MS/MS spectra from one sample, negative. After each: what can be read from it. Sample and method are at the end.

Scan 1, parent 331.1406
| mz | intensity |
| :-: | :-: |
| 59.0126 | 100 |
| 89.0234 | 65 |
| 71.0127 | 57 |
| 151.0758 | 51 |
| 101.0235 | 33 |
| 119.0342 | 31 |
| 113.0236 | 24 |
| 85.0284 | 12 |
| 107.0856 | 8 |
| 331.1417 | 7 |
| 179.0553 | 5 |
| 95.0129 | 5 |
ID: Ranked ion formulas (unconfirmed): C16H19N4O4- (score 0.36, explains 74%). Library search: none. Collision energy 27.5.

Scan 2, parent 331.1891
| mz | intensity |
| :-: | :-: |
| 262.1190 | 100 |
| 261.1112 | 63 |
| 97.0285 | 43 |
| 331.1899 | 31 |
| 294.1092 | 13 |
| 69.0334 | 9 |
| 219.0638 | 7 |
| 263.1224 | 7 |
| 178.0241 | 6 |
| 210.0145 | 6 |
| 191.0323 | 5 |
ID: No formula scored well. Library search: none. Collision energy 27.5.

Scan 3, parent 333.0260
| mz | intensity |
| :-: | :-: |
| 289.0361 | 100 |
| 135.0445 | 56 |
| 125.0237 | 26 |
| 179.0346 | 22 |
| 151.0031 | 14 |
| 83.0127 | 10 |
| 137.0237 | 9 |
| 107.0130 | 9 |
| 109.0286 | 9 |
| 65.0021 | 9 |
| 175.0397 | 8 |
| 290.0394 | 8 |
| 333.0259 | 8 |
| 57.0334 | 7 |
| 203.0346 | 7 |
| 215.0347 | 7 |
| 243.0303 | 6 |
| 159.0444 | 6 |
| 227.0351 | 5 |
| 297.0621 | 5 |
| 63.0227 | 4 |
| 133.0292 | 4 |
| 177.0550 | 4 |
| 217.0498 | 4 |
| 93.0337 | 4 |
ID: Ion formula C15H9O9-; adduct and structure open. Collision energy 27.5.

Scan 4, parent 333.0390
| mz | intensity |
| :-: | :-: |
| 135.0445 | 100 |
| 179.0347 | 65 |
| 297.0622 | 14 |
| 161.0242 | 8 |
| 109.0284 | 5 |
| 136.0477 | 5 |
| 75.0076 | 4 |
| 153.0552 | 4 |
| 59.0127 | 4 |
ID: Neutral losses: HCl to 297.0622. Ranked ion formulas (unconfirmed): C14H10ClN4O4- (score 0.16, explains 87%). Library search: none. Collision energy 27.5.

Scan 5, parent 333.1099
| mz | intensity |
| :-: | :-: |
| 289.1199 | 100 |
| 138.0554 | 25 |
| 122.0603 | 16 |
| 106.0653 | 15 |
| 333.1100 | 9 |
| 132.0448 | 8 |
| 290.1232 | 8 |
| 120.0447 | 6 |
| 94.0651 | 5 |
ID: Neutral losses: CO2 to 289.1199. No formula scored well. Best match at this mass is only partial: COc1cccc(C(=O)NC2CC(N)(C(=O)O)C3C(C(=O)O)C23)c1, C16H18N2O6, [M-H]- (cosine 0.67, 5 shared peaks). Collision energy 27.5.

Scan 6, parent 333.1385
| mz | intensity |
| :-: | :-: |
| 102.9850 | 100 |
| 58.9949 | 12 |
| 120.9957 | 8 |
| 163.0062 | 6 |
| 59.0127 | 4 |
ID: Ranked ion formulas (unconfirmed): C16H21N4O2S- (score 0.25, explains 59%). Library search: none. Collision energy 27.5.

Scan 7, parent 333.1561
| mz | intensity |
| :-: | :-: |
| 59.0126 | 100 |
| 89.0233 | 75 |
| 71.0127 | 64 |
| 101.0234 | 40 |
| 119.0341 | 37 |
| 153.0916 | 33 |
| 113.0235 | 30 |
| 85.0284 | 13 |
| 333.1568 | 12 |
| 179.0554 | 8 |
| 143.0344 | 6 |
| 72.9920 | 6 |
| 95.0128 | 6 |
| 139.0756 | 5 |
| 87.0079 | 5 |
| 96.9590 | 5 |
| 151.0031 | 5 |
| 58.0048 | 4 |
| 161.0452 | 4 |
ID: Ranked ion formulas (unconfirmed): C16H21N4O4- (score 0.18, explains 83%). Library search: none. Collision energy 27.5.

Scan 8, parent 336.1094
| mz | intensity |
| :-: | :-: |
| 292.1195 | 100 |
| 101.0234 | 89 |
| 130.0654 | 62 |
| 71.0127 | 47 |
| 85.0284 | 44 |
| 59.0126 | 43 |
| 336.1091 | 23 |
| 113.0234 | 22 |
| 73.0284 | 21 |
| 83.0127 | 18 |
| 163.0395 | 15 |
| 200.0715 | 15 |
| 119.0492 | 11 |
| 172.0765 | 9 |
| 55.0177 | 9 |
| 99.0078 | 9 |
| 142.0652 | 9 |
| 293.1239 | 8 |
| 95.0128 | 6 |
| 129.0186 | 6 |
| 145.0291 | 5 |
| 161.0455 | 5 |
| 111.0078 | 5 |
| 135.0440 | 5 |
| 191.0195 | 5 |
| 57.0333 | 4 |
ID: [M-H]- of C16H19NO7; a weak lead is N-glucopyranosyl indole-3-acetic acid, O=C(O)Cc1cn(C2OC(CO)C(O)C(O)C2O)c2ccccc12 or something close to it. Collision energy 27.5.

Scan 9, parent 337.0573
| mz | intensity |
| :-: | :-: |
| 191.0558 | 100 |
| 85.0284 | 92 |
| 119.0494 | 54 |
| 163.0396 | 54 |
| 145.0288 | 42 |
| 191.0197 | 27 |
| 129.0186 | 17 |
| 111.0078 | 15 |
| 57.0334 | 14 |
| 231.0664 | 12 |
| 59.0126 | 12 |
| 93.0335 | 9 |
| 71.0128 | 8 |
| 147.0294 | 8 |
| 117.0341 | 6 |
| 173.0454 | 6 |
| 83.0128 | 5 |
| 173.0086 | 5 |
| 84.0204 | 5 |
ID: Ion formula C15H13O9-; adduct and structure open. Collision energy 27.5.
Peak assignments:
  111.0078 C5H3O3-
  117.0341 C8H5O-
  119.0494 C8H7O-
  129.0186 C5H5O4-
  145.0288 C9H5O2- (C6H8O7 lost)
  147.0294 C5H7O5- (C10H6O4 lost)
  163.0396 C9H7O3- (C6H6O6 lost)
  173.0086 C6H5O6- (C9H8O3 lost)
  173.0454 C7H9O5- (C8H4O4 lost)
  191.0197 C6H7O7- (C9H6O2 lost)
  231.0664 C13H11O4- (C2H2O5 lost)

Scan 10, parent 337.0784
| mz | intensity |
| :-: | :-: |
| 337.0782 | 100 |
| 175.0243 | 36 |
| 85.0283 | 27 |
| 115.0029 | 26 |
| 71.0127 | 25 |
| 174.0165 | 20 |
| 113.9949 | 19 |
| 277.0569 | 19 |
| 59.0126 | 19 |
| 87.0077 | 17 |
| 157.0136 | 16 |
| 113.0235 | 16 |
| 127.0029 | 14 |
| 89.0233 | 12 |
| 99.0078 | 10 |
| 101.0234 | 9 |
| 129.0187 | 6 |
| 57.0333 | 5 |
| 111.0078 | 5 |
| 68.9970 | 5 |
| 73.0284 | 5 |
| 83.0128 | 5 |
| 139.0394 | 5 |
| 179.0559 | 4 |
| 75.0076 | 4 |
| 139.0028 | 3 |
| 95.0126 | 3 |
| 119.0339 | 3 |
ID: Neutral losses: C2H4O2 to 277.0569. Ranked ion formulas (unconfirmed): C13H13N4O7- (score 0.30, explains 83%). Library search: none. Collision energy 27.5.

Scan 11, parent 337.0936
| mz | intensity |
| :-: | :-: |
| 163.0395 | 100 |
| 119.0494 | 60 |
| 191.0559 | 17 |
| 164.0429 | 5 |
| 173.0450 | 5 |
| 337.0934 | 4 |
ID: [M-H]- of C16H18O8, probably O=C(C=Cc1ccc(O)cc1)OC1CC(O)(C(=O)O)CC(O)C1O. Likely class: Organooxygen compounds. Collision energy 27.5.
Peak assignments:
  119.0494 C8H7O- (*C=Cc1ccc(O)cc1)
  163.0395 C9H7O3- coumarate
  173.0450 C7H9O5- (*C1CC(O)(C(=O)O)CC(O)C1O)
  191.0559 C7H11O6- quinate
  337.0934 precursor
Possible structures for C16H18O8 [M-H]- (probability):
  O=C(C=Cc1ccc(O)cc1)OC1CC(O)(C(=O)O)CC(O)C1O (0.87)
  something else (0.13)

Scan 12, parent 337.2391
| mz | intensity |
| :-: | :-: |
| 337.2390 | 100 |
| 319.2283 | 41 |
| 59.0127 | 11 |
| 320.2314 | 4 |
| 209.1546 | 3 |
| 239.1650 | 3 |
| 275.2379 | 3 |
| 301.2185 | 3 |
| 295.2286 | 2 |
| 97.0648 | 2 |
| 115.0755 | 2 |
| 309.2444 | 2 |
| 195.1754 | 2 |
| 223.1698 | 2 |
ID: Neutral losses: H2O to 319.2283. Ranked ion formulas (unconfirmed): C20H33O4- (score 0.82, explains 73%). Assuming C20H33O4-: fragment formulas: 319.2283 C20H31O3-, 309.2444 C19H33O3-, 301.2185 C20H29O2-, 295.2286 C18H31O3-, 275.2379 C19H31O-, 239.1650 C14H23O3-, 223.1698 C14H23O2-, 209.1546 C13H21O2-, 195.1754 C13H23O-, 115.0755 C6H11O2-. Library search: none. Collision energy 27.5.

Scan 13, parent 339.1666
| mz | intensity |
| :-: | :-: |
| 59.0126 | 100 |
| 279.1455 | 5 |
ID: Ranked ion formulas (unconfirmed): C15H23N4O5- (score 0.46, explains 84%). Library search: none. Collision energy 27.5.

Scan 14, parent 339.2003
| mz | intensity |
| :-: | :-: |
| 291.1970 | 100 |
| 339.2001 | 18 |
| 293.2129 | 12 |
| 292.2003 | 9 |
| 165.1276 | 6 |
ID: Neutral losses: CH4S to 291.1970. Ranked ion formulas (unconfirmed): C19H31O3S- (score 0.13, explains 60%). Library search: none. Collision energy 27.5.

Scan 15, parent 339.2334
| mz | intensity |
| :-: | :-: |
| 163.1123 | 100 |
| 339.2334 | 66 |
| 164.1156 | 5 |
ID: [M-H]- of C23H32O2, probably 2,2`-Methylenebis(6-tert-butyl-p-cresol), Cc1cc(Cc2cc(C)cc(C(C)(C)C)c2O)c(O)c(C(C)(C)C)c1. Likely class: Benzene and substituted derivatives. Collision energy 27.5.
Peak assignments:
  163.1123 C11H15O- (*c1cc(C)cc(C(C)(C)C)c1O)
  339.2334 precursor
Possible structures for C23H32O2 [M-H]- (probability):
  2,2`-Methylenebis(6-tert-butyl-p-cresol), Cc1cc(Cc2cc(C)cc(C(C)(C)C)c2O)c(O)c(C(C)(C)C)c1 (0.88)
  something else (0.12)

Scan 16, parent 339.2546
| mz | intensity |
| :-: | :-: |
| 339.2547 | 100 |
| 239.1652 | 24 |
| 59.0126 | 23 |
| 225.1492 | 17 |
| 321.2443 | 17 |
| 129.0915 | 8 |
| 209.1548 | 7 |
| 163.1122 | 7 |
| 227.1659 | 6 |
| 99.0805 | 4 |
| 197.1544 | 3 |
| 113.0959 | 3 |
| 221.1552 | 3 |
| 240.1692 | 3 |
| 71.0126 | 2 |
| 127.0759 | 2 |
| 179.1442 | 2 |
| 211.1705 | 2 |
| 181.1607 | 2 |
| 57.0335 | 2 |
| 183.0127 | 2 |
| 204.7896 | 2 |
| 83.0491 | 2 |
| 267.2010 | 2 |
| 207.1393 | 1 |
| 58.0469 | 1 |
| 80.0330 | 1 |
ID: Ion C20H35O4-, likely [M-H]- of C20H36O4; structure open. Likely class: Fatty Acyls. Collision energy 27.5.
Peak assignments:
  127.0759 C7H11O2-
  129.0915 C7H13O2-
  163.1122 C11H15O- (C9H20O3 lost)
  179.1442 C12H19O- (C8H16O3 lost)
  181.1607 C12H21O- (C8H14O3 lost)
  197.1544 C12H21O2- (C8H14O2 lost)
  207.1393 C13H19O2- (C7H16O2 lost)
  209.1548 C13H21O2- (C7H14O2 lost)
  211.1705 C13H23O2- (C7H12O2 lost)
  221.1552 C14H21O2- (C6H14O2 lost)
  225.1492 C13H21O3- (C7H14O lost)
  227.1659 C13H23O3- (C7H12O lost)
  239.1652 C14H23O3- (C6H12O lost)
  321.2443 C20H33O3- (H2O lost)
  339.2547 precursor

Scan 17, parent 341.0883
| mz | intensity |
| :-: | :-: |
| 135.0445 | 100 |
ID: Likely Caffeic acid 3-glucoside, O=C(O)C=Cc1ccc(O)c(OC2OC(CO)C(O)C(O)C2O)c1 or a close isomer (C15H18O9, [M-H]-). Likely class: Organooxygen compounds. Collision energy 27.5.
Peak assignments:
  135.0445 C8H7O2-
Possible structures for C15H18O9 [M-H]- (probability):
  Glucocaffeic acid, O=C(O)C=Cc1ccc(OC2OC(CO)C(O)C(O)C2O)c(O)c1 (0.10)
  Caffeic acid hexoside, O=C(C=Cc1ccc(O)c(O)c1)OC1OC(CO)C(O)C(O)C1O (0.10)
  Caffeic acid 3-glucoside, O=C(O)C=Cc1ccc(O)c(OC2OC(CO)C(O)C(O)C2O)c1 (0.06)
  something else (0.74)

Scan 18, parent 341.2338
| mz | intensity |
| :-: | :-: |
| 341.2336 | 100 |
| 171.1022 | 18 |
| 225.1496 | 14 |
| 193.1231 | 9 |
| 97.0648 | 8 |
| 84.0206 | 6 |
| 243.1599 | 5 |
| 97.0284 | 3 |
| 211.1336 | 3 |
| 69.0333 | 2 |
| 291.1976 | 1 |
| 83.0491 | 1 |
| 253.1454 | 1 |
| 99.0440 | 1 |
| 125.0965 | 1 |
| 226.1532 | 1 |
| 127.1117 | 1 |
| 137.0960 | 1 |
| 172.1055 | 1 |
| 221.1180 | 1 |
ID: Tentatively the lipid FA 18:2;O3 methyl ester (C19H34O5, [M-H]-). Collision energy 27.5.
Peak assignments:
  125.0965 C8H13O-
  171.1022 C9H15O3- (C10H18O2 lost)
  193.1231 C12H17O2- (C7H16O3 lost)
  211.1336 C12H19O3- (C7H14O2 lost)
  225.1496 C13H21O3- (C6H12O2 lost)
  243.1599 C13H23O4- (C6H10O lost)
  253.1454 C14H21O4- (C5H12O lost)
  291.1976 C18H27O3- (CH6O2 lost)
  341.2336 precursor

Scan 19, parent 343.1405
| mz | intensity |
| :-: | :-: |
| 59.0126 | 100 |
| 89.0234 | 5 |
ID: Ranked ion formulas (unconfirmed): C17H19N4O4- (score 0.40, explains 89%). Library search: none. Collision energy 27.5.
